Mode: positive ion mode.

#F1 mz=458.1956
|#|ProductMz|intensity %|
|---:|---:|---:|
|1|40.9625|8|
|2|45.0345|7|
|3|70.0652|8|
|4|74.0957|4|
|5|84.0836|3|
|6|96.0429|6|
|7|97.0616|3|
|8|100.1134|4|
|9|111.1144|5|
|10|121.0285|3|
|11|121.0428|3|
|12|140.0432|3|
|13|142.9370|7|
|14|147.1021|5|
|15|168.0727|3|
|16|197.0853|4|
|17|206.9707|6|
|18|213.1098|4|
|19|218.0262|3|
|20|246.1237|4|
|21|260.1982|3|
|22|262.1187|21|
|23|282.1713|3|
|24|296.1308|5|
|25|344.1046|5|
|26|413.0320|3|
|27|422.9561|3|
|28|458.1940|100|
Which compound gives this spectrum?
[M+H]+ of C23H28ClN5O3, probably Triazoledione, O=c1[nH]n(CCCN2CCN(c3cccc(Cl)c3)CC2)c(=O)n1CCOc1ccccc1. (p = 0.72).
Annotated peaks: 458.1940 = precursor; 344.1046 = C19H19ClNO3+; 296.1308 = C21H16N2+•; 282.1713 = C16H20N5+; 262.1187 = C13H16N3O3+ (piece *CCCn1[nH]c(=O)n(CCOc2ccccc2)c1=O); 260.1982 = C15H24N4+•; 246.1237 = C13H16N3O2+; 213.1098 = C9H15N3O3+•; 147.1021 = C7H15O3+; 121.0285 = C7H5O2+; 74.0957 = C4H12N+; 70.0652 = C4H8N+
Candidates for C23H28ClN5O3 [M+H]+, with the chance of each: 72% Triazoledione, O=c1[nH]n(CCCN2CCN(c3cccc(Cl)c3)CC2)c(=O)n1CCOc1ccccc1; 28% not listed

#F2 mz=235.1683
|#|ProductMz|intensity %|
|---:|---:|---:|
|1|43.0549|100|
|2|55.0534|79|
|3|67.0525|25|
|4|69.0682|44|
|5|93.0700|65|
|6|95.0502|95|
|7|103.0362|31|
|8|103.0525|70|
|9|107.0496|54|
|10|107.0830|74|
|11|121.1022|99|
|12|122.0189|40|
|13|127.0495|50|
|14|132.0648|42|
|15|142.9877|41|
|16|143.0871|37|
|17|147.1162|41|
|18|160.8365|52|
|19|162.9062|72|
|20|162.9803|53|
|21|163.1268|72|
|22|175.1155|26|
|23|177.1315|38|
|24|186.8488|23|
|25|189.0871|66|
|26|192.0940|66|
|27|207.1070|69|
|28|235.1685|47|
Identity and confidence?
Low-mass fragments fit 147.1162 C11H15+, 93.0700 C7H9+.

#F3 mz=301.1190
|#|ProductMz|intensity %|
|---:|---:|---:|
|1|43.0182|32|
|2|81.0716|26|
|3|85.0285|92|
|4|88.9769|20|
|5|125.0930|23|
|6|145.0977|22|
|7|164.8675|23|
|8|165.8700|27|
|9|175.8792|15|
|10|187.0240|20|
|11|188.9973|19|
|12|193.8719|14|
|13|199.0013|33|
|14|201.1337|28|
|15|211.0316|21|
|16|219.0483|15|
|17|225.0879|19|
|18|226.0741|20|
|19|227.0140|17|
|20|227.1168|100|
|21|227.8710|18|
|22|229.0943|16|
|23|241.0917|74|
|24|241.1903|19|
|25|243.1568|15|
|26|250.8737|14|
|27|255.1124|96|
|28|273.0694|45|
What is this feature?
Precursor loses CH2O2 to 255.1124. Low-mass fragments fit 85.0285 C4H5O2+, 43.0182 C2H3O+.

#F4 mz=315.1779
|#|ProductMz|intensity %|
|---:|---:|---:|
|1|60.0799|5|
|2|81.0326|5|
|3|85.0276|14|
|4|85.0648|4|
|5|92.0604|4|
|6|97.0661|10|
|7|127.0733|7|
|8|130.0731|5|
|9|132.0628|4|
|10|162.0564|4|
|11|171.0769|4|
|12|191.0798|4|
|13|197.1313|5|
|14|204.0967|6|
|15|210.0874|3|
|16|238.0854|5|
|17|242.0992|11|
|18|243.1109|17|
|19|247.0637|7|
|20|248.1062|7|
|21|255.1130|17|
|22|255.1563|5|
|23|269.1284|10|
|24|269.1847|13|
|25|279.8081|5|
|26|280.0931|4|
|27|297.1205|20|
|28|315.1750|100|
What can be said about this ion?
Precursor loses C2H4O2 to 255.1563. Low-mass fragments fit 85.0648 C5H9O+.

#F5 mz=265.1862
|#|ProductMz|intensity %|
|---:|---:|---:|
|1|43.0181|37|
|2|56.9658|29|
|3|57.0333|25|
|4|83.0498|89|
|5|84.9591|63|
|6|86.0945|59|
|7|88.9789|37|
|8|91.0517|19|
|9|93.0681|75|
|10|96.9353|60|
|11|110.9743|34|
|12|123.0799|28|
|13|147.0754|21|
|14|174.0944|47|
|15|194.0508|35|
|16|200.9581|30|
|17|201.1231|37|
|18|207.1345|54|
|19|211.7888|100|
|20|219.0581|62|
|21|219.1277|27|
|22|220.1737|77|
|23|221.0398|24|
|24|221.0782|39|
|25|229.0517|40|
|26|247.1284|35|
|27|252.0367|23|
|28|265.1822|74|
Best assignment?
Low-mass fragments fit 57.0333 C3H5O+, 43.0181 C2H3O+.

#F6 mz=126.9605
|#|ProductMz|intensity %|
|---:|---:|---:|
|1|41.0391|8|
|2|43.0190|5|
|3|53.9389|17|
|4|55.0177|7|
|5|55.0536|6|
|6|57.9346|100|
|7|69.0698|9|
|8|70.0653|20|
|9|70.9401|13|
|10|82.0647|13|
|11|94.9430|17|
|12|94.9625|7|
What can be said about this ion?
Unknown.

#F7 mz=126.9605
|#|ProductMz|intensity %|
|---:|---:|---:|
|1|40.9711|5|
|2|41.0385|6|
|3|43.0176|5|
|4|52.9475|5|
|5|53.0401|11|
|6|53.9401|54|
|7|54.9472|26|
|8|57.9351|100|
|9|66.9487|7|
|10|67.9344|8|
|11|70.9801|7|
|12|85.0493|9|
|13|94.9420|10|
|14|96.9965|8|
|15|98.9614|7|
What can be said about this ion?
Reads as inorganic or metal-containing ion. (p = 0.80).

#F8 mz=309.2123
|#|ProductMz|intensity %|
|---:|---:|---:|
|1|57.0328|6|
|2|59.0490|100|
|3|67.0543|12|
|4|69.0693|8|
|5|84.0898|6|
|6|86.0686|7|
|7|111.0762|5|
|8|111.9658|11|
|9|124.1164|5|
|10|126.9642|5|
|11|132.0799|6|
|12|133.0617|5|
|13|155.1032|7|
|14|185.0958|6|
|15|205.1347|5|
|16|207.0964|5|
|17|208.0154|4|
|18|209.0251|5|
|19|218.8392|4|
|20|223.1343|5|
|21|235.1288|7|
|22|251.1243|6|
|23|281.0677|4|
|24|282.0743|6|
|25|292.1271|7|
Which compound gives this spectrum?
Low-mass fragments fit 67.0543 C5H7+, 59.0490 C3H7O+.

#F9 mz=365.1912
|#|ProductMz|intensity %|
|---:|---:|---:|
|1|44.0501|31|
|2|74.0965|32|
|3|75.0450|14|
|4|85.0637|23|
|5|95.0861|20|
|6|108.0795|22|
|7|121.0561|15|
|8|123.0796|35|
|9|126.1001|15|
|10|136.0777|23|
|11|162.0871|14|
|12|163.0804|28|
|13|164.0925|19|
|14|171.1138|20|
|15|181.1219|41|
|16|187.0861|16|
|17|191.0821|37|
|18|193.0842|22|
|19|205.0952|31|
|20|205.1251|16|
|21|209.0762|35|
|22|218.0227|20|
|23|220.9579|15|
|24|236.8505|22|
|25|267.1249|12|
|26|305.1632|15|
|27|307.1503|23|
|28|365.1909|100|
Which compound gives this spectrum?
Low-mass fragments fit 164.0925 C7H10N5+, 74.0965 C4H12N+.

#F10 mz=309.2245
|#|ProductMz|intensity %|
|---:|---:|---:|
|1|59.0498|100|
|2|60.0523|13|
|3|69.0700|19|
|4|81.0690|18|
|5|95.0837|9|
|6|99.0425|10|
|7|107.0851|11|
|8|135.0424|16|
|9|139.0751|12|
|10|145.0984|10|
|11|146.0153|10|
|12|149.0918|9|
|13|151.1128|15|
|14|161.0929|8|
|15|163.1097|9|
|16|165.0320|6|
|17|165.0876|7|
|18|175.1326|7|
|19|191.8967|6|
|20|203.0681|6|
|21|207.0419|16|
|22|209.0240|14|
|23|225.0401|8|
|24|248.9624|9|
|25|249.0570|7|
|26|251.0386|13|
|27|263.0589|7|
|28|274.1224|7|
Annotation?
Low-mass fragments fit 107.0851 C8H11+, 69.0700 C5H9+.

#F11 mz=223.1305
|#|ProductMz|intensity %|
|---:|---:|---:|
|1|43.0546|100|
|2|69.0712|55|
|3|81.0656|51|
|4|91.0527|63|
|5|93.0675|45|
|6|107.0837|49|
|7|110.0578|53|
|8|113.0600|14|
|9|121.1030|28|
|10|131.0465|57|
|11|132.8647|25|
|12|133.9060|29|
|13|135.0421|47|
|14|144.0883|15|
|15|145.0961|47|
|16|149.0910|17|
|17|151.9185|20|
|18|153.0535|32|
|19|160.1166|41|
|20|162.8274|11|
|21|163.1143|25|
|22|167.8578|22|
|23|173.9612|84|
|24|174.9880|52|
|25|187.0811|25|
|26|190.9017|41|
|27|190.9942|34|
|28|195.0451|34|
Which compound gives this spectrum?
Tentative composition C11H20NaO3+. Some main peaks are unassigned, so the spectrum may be mixed.

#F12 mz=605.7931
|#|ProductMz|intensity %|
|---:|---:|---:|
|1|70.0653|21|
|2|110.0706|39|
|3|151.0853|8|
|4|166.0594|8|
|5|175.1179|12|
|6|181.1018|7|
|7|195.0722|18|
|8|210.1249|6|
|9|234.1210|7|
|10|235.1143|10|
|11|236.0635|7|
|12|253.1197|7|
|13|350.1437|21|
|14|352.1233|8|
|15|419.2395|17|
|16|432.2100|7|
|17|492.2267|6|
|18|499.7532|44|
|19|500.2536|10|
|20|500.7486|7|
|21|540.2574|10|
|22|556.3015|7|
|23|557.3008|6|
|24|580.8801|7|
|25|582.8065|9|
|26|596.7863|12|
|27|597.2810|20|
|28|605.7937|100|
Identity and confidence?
Low-mass fragments fit 70.0653 C4H8N+. Commonly read as 70.0653 (proline immonium), though other structures fit.

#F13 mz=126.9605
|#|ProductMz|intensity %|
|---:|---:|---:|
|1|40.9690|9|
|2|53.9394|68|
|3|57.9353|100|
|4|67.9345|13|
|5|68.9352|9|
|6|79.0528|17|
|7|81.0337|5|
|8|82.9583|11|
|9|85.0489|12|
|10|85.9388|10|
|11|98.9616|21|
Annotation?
Reads as inorganic or metal-containing ion. (p = 0.80).

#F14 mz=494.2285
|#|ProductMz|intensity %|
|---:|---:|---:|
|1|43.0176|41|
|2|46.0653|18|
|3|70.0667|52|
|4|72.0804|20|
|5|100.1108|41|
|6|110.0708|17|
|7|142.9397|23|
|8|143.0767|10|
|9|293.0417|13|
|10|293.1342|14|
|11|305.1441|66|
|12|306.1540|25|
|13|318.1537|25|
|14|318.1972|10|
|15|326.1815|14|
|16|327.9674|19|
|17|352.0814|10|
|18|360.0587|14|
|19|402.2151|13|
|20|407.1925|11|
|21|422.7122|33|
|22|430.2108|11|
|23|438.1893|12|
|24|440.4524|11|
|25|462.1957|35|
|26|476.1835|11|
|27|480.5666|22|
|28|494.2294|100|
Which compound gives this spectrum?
Precursor loses CH2O2 + H2O to 430.2108, C6H8O6 to 318.1972. Low-mass fragments fit 110.0708 C5H8N3+, 72.0804 C4H10N+, 46.0653 C2H8N+, 43.0176 C2H3O+. Commonly read as 110.0708 (histidine immonium), though other structures fit.

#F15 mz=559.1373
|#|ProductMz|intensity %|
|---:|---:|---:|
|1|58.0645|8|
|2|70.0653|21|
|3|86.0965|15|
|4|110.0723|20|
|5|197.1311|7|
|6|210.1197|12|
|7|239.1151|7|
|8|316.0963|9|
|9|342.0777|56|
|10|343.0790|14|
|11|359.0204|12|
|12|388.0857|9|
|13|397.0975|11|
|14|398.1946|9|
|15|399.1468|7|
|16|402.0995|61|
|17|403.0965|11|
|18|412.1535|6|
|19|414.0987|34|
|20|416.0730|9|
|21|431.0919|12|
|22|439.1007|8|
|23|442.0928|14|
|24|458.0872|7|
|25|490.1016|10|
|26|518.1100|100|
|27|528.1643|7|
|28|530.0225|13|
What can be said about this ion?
Low-mass fragments fit 86.0965 C5H12N+, 70.0653 C4H8N+. Commonly read as 86.0965 (leucine or isoleucine immonium), 70.0653 (proline immonium), though other structures fit.

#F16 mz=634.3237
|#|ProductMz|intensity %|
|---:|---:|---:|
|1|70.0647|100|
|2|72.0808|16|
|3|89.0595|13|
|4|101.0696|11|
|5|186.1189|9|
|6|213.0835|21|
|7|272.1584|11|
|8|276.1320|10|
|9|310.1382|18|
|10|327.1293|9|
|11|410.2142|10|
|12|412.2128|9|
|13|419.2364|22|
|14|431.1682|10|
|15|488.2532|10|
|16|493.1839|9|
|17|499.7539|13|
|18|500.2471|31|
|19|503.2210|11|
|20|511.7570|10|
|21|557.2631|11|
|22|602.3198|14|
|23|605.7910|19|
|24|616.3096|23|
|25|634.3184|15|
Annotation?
Low-mass fragments fit 89.0595 C4H9O2+, 72.0808 C4H10N+, 70.0647 C4H8N+. Commonly read as 70.0647 (proline immonium), though other structures fit.

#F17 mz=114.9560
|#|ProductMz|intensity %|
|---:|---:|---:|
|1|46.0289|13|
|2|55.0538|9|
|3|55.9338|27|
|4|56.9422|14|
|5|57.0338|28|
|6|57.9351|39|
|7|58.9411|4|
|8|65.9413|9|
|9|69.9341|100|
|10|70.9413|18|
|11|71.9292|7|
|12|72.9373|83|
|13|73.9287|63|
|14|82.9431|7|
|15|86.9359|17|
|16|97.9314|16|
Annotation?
Reads as inorganic or metal-containing ion. (p = 0.80).

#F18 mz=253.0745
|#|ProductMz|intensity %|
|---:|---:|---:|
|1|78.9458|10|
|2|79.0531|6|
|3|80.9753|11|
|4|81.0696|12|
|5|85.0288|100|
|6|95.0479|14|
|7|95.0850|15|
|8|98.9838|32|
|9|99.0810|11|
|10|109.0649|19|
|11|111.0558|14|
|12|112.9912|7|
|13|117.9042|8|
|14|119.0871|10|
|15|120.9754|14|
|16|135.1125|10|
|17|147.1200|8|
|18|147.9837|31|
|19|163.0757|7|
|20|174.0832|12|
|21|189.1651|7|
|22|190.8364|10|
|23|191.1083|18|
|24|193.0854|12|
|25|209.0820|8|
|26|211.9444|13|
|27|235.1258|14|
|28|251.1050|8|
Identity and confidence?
Low-mass fragments fit 109.0649 C7H9O+, 95.0850 C7H11+, 81.0696 C6H9+.

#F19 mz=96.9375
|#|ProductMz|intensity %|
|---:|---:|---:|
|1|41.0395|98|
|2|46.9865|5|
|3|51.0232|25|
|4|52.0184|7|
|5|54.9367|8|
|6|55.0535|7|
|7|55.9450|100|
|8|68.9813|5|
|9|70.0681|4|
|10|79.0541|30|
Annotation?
Reads as inorganic or metal-containing ion. (p = 0.80).

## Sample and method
Organism or sample type: Homo sapiens
MS platform: 6545 Q-TOF LC/MS
Dataset: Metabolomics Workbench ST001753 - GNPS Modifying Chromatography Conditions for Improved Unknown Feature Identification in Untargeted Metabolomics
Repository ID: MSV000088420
